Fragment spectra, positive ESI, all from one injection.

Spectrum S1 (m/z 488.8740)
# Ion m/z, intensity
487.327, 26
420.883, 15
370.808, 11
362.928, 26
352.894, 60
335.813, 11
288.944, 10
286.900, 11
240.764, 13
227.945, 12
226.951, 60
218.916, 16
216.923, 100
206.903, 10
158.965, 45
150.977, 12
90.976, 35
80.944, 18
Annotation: Reads as inorganic or metal-containing ion. A better scan would help confirm this. RT = 14.6 min

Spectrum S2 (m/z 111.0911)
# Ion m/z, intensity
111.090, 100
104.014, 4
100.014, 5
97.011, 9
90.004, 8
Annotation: Ion formula probably C6H11N2+. RT = 14.7 min

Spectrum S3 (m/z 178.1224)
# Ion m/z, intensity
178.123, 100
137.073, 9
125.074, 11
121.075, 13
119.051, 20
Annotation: Ion formula probably C11H16NO+. A better scan would help confirm this. RT = 14.5 min

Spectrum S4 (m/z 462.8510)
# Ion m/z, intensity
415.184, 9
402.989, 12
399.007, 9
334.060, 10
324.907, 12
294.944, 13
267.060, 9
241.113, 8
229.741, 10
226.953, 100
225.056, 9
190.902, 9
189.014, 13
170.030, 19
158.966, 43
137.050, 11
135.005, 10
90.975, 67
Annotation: Reads as inorganic or metal-containing ion. A better scan would help confirm this. RT = 14.5 min

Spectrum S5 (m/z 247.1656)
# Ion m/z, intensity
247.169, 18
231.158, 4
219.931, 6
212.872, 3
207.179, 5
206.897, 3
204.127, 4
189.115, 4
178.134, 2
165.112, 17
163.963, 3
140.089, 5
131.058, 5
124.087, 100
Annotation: Ion formula probably C12H19N6+. A better scan would help confirm this. RT = 14.6 min.
Peak assignments: 124.087 C6H10N3+ | 165.112 C8H13N4+

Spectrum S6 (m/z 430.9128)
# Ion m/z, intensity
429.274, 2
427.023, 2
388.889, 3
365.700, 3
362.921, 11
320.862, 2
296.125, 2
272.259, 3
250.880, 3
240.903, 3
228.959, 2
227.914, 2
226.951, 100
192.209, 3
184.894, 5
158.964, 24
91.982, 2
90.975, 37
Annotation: Reads as inorganic or metal-containing ion. RT = 14.7 min

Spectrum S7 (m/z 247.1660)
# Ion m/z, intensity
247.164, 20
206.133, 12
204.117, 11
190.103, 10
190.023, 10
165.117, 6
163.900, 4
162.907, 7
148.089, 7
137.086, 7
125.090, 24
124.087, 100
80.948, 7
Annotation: Ion formula probably C12H19N6+. A better scan would help confirm this. RT = 14.6 min.
Peak assignments: 124.087 C6H10N3+ | 247.164 C12H19N6+ (precursor)

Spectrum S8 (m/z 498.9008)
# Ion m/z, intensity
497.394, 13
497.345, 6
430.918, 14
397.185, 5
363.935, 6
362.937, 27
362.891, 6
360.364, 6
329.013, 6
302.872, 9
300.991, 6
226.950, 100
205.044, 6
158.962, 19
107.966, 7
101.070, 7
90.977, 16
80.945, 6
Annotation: Reads as inorganic or metal-containing ion. A better scan would help confirm this. RT = 14.5 min

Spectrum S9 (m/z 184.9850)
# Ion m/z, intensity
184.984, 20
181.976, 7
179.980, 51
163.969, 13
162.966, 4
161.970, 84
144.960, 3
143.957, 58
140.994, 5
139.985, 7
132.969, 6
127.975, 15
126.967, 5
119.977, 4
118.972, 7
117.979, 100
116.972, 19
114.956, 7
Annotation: Reads as inorganic or metal-containing ion. RT = 14.7 min

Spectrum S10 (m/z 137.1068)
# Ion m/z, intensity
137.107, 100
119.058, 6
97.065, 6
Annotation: Ion formula probably C8H13N2+. A better scan would help confirm this. RT = 14.6 min

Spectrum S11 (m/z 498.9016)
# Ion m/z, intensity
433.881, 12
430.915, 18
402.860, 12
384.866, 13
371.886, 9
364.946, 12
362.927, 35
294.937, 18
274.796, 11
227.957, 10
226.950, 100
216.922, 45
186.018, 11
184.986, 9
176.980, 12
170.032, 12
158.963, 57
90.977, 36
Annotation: Reads as inorganic or metal-containing ion. A better scan would help confirm this. RT = 14.4 min

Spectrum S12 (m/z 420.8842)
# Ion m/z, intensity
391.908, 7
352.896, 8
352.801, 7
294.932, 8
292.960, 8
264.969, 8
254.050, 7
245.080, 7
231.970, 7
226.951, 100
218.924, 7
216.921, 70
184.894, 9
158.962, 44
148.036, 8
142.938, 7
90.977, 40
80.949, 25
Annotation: Reads as inorganic or metal-containing ion. A better scan would help confirm this. RT = 14.5 min

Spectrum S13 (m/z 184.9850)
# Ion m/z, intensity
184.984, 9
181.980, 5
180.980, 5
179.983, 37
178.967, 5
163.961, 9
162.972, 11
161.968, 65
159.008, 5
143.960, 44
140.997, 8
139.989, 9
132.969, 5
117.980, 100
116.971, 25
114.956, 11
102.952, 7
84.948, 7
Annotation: Reads as inorganic or metal-containing ion. RT = 14.7 min

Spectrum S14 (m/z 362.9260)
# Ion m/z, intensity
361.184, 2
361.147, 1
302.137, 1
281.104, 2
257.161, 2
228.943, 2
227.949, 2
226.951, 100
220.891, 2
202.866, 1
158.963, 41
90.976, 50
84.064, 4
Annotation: Reads as inorganic or metal-containing ion. RT = 14.7 min

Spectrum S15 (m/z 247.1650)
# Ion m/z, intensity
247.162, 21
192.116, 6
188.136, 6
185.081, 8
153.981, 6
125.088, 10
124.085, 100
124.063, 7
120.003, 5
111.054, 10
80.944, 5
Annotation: Ion formula probably C12H19N6+. A better scan would help confirm this. RT = 14.5 min.
Peak assignments: 124.085 C6H10N3+

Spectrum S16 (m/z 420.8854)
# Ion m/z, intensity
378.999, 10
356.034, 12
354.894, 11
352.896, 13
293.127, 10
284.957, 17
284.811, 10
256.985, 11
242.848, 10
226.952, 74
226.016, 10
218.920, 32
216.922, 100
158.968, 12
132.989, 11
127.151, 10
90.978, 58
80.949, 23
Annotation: Reads as inorganic or metal-containing ion. A better scan would help confirm this. RT = 14.5 min

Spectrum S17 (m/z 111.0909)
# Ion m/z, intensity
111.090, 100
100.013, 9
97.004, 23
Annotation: Composition C6H11N2+; not identified further. A better scan would help confirm this. RT = 14.4 min

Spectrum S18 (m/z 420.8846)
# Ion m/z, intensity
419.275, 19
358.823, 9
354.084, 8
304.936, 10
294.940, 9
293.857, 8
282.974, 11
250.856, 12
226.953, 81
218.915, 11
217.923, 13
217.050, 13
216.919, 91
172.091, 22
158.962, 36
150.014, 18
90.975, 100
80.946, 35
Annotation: Reads as inorganic or metal-containing ion. RT = 14.5 min

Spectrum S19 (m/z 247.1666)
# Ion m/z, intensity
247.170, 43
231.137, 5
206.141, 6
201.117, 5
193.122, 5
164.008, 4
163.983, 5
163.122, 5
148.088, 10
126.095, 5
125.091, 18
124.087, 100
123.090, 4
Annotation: Ion formula probably C12H19N6+. A better scan would help confirm this. RT = 14.6 min.
Peak assignments: 124.087 C6H10N3+ | 148.088 C8H10N3+ | 163.122 C10H15N2+ | 206.141 C10H16N5+

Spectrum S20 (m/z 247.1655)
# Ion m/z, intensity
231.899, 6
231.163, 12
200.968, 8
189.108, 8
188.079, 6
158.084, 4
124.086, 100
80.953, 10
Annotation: Ion formula probably C12H19N6+. A better scan would help confirm this. RT = 14.5 min.
Peak assignments: 124.086 C6H10N3+

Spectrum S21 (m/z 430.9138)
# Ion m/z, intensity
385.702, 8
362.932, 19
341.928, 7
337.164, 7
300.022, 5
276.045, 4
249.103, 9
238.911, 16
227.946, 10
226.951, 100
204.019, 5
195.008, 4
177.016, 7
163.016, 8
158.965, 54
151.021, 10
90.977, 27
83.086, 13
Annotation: Reads as inorganic or metal-containing ion. RT = 14.7 min

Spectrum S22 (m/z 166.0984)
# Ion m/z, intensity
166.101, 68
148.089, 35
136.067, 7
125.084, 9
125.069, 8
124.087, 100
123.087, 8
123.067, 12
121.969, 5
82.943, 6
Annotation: Mass differences fit H2O to 148.089, C2H2O to 124.087. No confident formula. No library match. RT = 14.5 min

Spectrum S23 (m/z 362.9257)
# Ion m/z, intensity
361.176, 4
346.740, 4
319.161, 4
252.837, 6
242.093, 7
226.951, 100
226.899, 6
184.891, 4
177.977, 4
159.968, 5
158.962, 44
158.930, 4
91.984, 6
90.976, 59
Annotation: Reads as inorganic or metal-containing ion. RT = 14.7 min

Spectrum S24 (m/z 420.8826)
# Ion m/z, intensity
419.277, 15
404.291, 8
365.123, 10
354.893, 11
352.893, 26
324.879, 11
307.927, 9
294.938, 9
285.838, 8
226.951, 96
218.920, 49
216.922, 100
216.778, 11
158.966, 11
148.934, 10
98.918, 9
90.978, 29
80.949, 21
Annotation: Reads as inorganic or metal-containing ion. A better scan would help confirm this. RT = 14.5 min

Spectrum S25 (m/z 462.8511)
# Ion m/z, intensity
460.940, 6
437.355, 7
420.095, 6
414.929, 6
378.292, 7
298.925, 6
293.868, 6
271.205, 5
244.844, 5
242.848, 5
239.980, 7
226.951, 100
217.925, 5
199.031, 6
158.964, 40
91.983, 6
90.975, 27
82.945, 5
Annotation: Reads as inorganic or metal-containing ion. A better scan would help confirm this. RT = 14.5 min

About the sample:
Instrument: maXis
Study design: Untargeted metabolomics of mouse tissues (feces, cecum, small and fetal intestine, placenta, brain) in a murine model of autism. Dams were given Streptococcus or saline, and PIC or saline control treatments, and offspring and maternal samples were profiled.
Run type: pooled QC
Data set: CalTech murine model autism study
MassIVE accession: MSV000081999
